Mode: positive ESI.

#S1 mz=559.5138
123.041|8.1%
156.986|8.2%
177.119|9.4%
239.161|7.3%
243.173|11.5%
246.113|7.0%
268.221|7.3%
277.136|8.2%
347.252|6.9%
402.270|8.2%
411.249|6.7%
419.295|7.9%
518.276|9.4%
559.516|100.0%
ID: Tentative composition C34H68N2NaO2+. This ion alone may not settle the call. RT 19.9 min.

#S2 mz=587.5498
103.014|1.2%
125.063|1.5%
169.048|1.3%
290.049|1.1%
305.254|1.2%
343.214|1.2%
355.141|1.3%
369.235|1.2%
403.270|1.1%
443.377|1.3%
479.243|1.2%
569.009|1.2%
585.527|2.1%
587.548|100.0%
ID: Composition C36H72N2NaO2+; not identified further. This ion alone may not settle the call. RT 20.0 min.

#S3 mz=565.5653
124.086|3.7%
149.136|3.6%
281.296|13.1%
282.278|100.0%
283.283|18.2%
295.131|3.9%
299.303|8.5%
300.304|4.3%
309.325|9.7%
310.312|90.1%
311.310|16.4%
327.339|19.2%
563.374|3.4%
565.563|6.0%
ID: Fragments: 327.339 C20H43N2O+, 310.312 C20H40NO+, 282.278 C18H36NO+, 281.296 C18H37N2+. Tentatively N-[2-(hexadecanoylamino)ethyl]octadecanamide, CCCCCCCCCCCCCCCCCC(=O)NCCNC(=O)CCCCCCCCCCCCCCC or a related isomer (C36H72N2O2, [M+H]+). RT 19.8 min.
Ranked candidates for C36H72N2O2 [M+H]+: N-[2-(hexadecanoylamino)ethyl]octadecanamide, CCCCCCCCCCCCCCCCCC(=O)NCCNC(=O)CCCCCCCCCCCCCCC 41% | not listed 59%

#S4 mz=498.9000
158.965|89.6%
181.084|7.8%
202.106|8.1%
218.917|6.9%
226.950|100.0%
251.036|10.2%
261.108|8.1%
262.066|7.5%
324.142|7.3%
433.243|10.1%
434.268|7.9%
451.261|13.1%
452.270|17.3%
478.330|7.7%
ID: Likely inorganic or metal-containing ion. This scan alone may not settle the call. RT 20.2 min.

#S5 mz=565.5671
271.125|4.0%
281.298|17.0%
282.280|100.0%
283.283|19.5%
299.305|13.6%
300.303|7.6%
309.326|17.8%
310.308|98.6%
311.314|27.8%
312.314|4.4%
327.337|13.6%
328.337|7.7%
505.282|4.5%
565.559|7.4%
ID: Tentatively N-[2-(hexadecanoylamino)ethyl]octadecanamide, CCCCCCCCCCCCCCCCCC(=O)NCCNC(=O)CCCCCCCCCCCCCCC or a related isomer (C36H72N2O2, [M+H]+). RT 19.9 min.
Ranked candidates for C36H72N2O2 [M+H]+: N-[2-(hexadecanoylamino)ethyl]octadecanamide, CCCCCCCCCCCCCCCCCC(=O)NCCNC(=O)CCCCCCCCCCCCCCC 42% | not listed 58%

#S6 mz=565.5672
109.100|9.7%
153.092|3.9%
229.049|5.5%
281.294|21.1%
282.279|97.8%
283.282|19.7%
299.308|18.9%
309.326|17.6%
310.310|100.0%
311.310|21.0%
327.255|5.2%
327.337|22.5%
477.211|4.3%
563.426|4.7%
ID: Tentatively N-[2-(hexadecanoylamino)ethyl]octadecanamide, CCCCCCCCCCCCCCCCCC(=O)NCCNC(=O)CCCCCCCCCCCCCCC or a related isomer (C36H72N2O2, [M+H]+). RT 19.7 min.
Ranked candidates for C36H72N2O2 [M+H]+: N-[2-(hexadecanoylamino)ethyl]octadecanamide, CCCCCCCCCCCCCCCCCC(=O)NCCNC(=O)CCCCCCCCCCCCCCC 42% | not listed 58%

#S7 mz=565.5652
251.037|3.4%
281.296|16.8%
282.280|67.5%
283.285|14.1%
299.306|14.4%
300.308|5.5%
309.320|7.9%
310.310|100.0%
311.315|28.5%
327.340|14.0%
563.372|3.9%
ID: Tentatively N-[2-(hexadecanoylamino)ethyl]octadecanamide, CCCCCCCCCCCCCCCCCC(=O)NCCNC(=O)CCCCCCCCCCCCCCC or a related isomer (C36H72N2O2, [M+H]+). RT 20.0 min.
Ranked candidates for C36H72N2O2 [M+H]+: N-[2-(hexadecanoylamino)ethyl]octadecanamide, CCCCCCCCCCCCCCCCCC(=O)NCCNC(=O)CCCCCCCCCCCCCCC 42% | not listed 58%

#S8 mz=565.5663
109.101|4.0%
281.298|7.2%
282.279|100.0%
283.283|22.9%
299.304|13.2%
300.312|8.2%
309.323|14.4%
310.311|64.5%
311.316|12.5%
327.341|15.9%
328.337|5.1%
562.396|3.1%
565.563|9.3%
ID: Tentatively N-[2-(hexadecanoylamino)ethyl]octadecanamide, CCCCCCCCCCCCCCCCCC(=O)NCCNC(=O)CCCCCCCCCCCCCCC or a related isomer (C36H72N2O2, [M+H]+). RT 20.0 min.
Ranked candidates for C36H72N2O2 [M+H]+: N-[2-(hexadecanoylamino)ethyl]octadecanamide, CCCCCCCCCCCCCCCCCC(=O)NCCNC(=O)CCCCCCCCCCCCCCC 42% | not listed 58%

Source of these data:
Source given for the study: Colostethus panamansis
Acquired on: maXis
Medium: R2A broth
Setting: ventral skin
Extract: ethyl acetate
Project: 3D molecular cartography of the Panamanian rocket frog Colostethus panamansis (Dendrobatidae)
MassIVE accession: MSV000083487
